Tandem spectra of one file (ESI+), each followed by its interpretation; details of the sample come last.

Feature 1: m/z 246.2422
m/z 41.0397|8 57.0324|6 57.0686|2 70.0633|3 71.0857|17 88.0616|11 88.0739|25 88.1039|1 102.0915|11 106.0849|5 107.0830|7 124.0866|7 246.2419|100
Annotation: Ion formula probably C14H32NO2+. A better scan would help confirm this. Retention 118.5 min.

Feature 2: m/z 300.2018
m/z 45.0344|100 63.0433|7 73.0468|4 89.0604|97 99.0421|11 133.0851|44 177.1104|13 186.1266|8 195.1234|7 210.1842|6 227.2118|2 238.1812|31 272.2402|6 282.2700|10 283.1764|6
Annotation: [M+NH4]+ of C12H26O7, probably Hexaethylene glycol, OCCOCCOCCOCCOCCOCCO. Estimated probability 0.88. Retention 118.8 min.
Peak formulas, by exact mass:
45.0344 = C2H5O+
63.0433 = C2H7O2+
89.0604 = C4H9O2+
133.0851 = C6H13O3+ (C6H17NO4 lost)
195.1234 = C8H19O5+ (C4H11NO2 lost)
Candidates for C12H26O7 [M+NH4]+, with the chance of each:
Hexaethylene glycol, OCCOCCOCCOCCOCCOCCO: 0.88
not listed: 0.12

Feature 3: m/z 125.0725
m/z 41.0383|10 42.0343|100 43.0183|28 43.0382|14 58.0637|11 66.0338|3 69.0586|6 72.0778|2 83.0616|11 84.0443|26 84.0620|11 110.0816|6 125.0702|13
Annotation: Likely formula C6H8N2O ([M+H]+, ion C6H9N2O+). Estimated probability 0.85. Retention 118.1 min.
Peak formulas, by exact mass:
41.0383 = C3H5+ (C3H4N2O lost)
42.0343 = C2H4N+ (C4H5NO lost)
43.0183 = C2H3O+ (C4H6N2 lost)
84.0443 = C4H6NO+ (C2H3N lost)
125.0702 = C6H9N2O+ precursor

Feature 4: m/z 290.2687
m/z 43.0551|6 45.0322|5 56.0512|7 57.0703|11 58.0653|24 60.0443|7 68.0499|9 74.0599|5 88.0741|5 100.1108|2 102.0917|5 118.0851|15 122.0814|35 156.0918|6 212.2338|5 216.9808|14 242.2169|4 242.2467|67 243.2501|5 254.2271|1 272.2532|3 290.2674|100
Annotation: [M+H]+ of C16H35NO3; a weak lead is N,N-bis(2-hydroxyethyl)dodecan-1-amine oxide, CCCCCCCCCCCC[N+]([O-])(CCO)CCO or something close to it. Likely class: Organonitrogen compounds. Estimated probability 0.51. Retention 118.1 min.
Peak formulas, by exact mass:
43.0551 = C3H7+
57.0703 = C4H9+
58.0653 = C3H8N+
60.0443 = C2H6NO+
68.0499 = C4H6N+
74.0599 = C3H8NO+
102.0917 = C5H12NO+ (C11H24O2 lost)
122.0814 = C4H12NO3+ (C12H24 lost)
242.2467 = C15H32NO+ (CH4O2 lost)
290.2674 = C16H36NO3+ precursor
Candidates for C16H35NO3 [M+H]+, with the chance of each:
N,N-bis(2-hydroxyethyl)dodecan-1-amine oxide, CCCCCCCCCCCC[N+]([O-])(CCO)CCO: 0.29
not listed: 0.71

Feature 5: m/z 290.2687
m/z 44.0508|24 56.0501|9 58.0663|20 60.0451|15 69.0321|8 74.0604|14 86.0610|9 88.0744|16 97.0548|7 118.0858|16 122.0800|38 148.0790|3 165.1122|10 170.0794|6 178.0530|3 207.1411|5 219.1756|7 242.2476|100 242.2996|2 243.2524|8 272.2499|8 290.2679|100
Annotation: Ion formula probably C16H36NO3+. A better scan would help confirm this. Estimated probability 0.84. Retention 119.2 min.
Peak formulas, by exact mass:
56.0501 = C3H6N+
60.0451 = C2H6NO+
74.0604 = C3H8NO+
118.0858 = C5H12NO2+ (C11H24O lost)
242.2476 = C15H32NO+ (CH4O2 lost)
290.2679 = C16H36NO3+ precursor
Candidates, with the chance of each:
16-hydroxypalmitic acid, O=C(O)CCCCCCCCCCCCCCCO as [M+NH4]+: 0.19
hydroxyhexadecanoate, CCCCCCCCCCCCCCC(O)C(=O)O as [M+NH4]+: 0.04
N,N-bis(2-hydroxyethyl)dodecan-1-amine oxide, CCCCCCCCCCCC[N+]([O-])(CCO)CCO as [M+H]+: 0.03
not listed: 0.74

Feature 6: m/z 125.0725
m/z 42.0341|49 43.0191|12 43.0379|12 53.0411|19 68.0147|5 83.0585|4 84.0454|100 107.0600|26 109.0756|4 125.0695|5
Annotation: By mass alone: 107.0600 C6H7N2+, 42.0341 C2H4N+. Retention 119.1 min.

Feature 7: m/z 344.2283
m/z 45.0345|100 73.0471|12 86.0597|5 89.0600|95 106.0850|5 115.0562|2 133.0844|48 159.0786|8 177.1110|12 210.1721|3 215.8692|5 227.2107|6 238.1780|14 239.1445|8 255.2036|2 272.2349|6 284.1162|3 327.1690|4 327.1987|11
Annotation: Composition C14H34NO8+; not identified further. Another ion of the same compound would help confirm this. Retention 117.9 min.

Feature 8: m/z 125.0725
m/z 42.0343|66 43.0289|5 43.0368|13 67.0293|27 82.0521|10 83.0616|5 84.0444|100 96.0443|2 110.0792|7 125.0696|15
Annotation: Ion formula probably C6H9N2O+. Estimated probability 0.88. Retention 118.2 min.
Peak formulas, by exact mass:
42.0343 = C2H4N+ (C4H5NO lost)
67.0293 = C3H3N2+ (C3H6O lost)
84.0444 = C4H6NO+ (C2H3N lost)
125.0696 = C6H9N2O+ precursor

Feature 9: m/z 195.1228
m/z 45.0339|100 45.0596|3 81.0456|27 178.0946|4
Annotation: Ion formula probably C8H19O5+. Estimated probability 0.54. Retention 117.9 min.
Peak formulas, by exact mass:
45.0339 = C2H5O+ (C6H14O4 lost)

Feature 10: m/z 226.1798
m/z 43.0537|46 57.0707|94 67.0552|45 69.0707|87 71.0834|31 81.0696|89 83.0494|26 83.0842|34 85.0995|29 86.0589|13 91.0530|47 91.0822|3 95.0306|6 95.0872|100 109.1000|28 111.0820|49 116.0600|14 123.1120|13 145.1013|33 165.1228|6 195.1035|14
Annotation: Composition C13H24NO2+; not identified further. Retention 119.0 min.

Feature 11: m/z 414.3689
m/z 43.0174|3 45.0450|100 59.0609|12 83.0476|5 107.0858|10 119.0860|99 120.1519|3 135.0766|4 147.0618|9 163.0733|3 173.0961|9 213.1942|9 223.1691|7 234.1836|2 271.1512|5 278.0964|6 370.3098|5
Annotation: Ranked ion formulas (unconfirmed): C23H48N3O3+ 0.70. If right, neutral C23H47N3O3, [M+H]+. Under C23H48N3O3+: fragment formulas: 223.1691 C14H23O2+, 173.0961 C12H13O+, 119.0860 C9H11+, 107.0858 C8H11+, 59.0609 C2H7N2+. Retention 119.0 min.

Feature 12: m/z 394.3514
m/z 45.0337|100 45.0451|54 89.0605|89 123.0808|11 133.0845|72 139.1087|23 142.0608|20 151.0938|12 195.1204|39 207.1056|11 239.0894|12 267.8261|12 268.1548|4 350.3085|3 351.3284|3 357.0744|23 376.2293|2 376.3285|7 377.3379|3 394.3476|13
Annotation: Ion formula probably C21H48NO5+. A better scan would help confirm this. Retention 119.1 min.

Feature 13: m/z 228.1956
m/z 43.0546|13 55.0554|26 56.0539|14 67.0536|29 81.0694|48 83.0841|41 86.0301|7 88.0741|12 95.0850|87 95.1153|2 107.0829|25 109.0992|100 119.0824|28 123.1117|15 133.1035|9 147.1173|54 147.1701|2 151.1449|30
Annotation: Composition C13H26NO2+; not identified further. A better scan would help confirm this. Retention 118.8 min.

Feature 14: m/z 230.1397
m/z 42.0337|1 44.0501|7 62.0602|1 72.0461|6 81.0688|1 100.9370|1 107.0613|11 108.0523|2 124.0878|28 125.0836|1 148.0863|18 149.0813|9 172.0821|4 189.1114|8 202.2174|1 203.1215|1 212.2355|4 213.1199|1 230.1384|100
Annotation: Composition C12H16N5+; not identified further. Likely class: Diazines. A better scan would help confirm this. Estimated probability 0.92. Retention 118.4 min.
Peak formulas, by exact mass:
42.0337 = C2H4N+ (C10H12N4 lost)
44.0501 = C2H6N+ (C10H10N4 lost)
124.0878 = C6H10N3+ (C6H6N2 lost)
148.0863 = C8H10N3+ (C4H6N2 lost)
149.0813 = C7H9N4+ (C5H7N lost)
230.1384 = C12H16N5+ precursor

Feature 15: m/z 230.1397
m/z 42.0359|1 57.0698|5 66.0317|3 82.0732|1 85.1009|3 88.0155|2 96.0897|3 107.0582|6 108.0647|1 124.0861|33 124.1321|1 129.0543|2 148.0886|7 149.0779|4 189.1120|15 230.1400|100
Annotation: Composition C12H16N5+; not identified further. Likely class: Diazines. A better scan would help confirm this. Estimated probability 0.98. Retention 117.9 min.
Peak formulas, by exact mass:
57.0698 = C4H9+ (C8H7N5 lost)
85.1009 = C6H13+ (C6H3N5 lost)
124.0861 = C6H10N3+ (C6H6N2 lost)
230.1400 = C12H16N5+ precursor

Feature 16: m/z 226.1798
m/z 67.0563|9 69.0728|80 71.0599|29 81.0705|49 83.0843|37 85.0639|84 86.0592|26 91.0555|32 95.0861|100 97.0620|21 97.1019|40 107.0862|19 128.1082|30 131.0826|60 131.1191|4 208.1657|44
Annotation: Composition C13H24NO2+; not identified further. Retention 118.3 min.

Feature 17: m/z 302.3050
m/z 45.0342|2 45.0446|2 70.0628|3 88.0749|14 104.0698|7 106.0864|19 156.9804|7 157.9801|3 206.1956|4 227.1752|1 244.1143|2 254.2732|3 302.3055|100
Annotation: Composition C18H40NO2+; not identified further. Estimated probability 0.96. Retention 118.3 min.
Peak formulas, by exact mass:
45.0342 = C2H5O+
88.0749 = C4H10NO+
104.0698 = C4H10NO2+ (C14H30 lost)
106.0864 = C4H12NO2+ (C14H28 lost)
302.3055 = C18H40NO2+ precursor
Candidates, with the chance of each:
stearic acid, CCCCCCCCCCCCCCCCCC(=O)O as [M+NH4]+: 0.30
2,2'-(Tetradecylimino)diethanol, CCCCCCCCCCCCCCN(CCO)CCO as [M+H]+: 0.05
2-[2-hydroxyethyl(tetradecan-2-yl)amino]ethanol, CCCCCCCCCCCCC(C)N(CCO)CCO as [M+H]+: 0.03
not listed: 0.62

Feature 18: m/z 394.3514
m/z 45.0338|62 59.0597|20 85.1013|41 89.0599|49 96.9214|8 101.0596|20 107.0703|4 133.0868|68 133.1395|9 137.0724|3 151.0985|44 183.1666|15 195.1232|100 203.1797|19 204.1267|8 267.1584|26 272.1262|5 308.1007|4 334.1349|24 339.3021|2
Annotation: Likely formula C21H44O5 ([M+NH4]+, ion C21H48NO5+). Likely class: Organooxygen compounds. A better scan would help confirm this. Estimated probability 0.87. Retention 118.4 min.
Peak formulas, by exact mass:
45.0338 = C2H5O+
85.1013 = C6H13+
101.0596 = C5H9O2+
195.1232 = C8H19O5+ (C13H29N lost)
203.1797 = C15H23+ (C6H25NO5 lost)
Candidates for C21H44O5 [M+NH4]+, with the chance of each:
2-[2-[2-(2-tridecoxyethoxy)ethoxy]ethoxy]ethanol, CCCCCCCCCCCCCOCCOCCOCCOCCO: 0.13
CCCCCCCCCCCC(C)OCCOCCOCCOCCO (in silico): 0.03
not listed: 0.84

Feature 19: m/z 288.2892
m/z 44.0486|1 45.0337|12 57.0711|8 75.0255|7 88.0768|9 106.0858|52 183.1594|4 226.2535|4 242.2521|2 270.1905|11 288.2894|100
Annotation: Composition C17H38NO2+; not identified further. Estimated probability 0.93. Retention 119.0 min.
Peak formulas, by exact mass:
45.0337 = C2H5O+
106.0858 = C4H12NO2+ (C13H26 lost)
226.2535 = C15H32N+ (C2H6O2 lost)
288.2894 = C17H38NO2+ precursor
Candidates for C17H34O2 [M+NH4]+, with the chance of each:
FA 17:0, CCCCCCCCCCCCCCCCC(=O)O: 0.30
Methyl hexadecanoate, CCCCCCCCCCCCCCCC(=O)OC: 0.20
not listed: 0.50

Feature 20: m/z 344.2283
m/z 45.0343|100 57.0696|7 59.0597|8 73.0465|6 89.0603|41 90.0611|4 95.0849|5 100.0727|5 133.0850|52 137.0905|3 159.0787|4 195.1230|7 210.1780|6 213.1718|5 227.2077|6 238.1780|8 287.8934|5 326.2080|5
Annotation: [M+NH4]+ of C14H30O8; probably heptaethylene glycol, OCCOCCOCCOCCOCCOCCOCCO or a near isomer. Likely class: Organooxygen compounds. Estimated probability 0.84. Retention 118.4 min.
Peak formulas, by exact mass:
45.0343 = C2H5O+
57.0696 = C4H9+
89.0603 = C4H9O2+
95.0849 = C7H11+
133.0850 = C6H13O3+
195.1230 = C8H19O5+ (C6H15NO3 lost)
Candidates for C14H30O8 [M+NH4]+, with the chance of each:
heptaethylene glycol, OCCOCCOCCOCCOCCOCCOCCO: 0.43
not listed: 0.57

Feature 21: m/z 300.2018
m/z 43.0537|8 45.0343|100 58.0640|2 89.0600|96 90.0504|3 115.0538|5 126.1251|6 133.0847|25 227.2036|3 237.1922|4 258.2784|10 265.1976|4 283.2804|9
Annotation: [M+NH4]+ of C12H26O7, probably Hexaethylene glycol, OCCOCCOCCOCCOCCOCCO. Estimated probability 0.89. Retention 118.2 min.
Peak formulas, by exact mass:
43.0537 = C3H7+
45.0343 = C2H5O+
89.0600 = C4H9O2+
115.0538 = C9H7+ (C3H23NO7 lost)
Candidates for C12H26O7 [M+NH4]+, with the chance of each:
Hexaethylene glycol, OCCOCCOCCOCCOCCOCCO: 0.89
not listed: 0.11

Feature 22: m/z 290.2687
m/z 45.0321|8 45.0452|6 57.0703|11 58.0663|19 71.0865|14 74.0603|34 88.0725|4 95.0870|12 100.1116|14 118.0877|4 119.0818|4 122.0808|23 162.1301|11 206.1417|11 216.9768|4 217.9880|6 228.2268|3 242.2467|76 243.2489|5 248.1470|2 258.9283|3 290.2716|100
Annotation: Ranked ion formulas (unconfirmed): C16H36NO3+ 0.47. By mass alone: 122.0808 C4H12NO3+, 100.1116 C6H14N+, 74.0603 C3H8NO+, 57.0703 C4H9+. Retention 118.7 min.

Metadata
Organism or sample type: Homo sapiens
Mass spectrometer: 6545 Q-TOF LC/MS
Run details: dose: 12 uL injection
Study: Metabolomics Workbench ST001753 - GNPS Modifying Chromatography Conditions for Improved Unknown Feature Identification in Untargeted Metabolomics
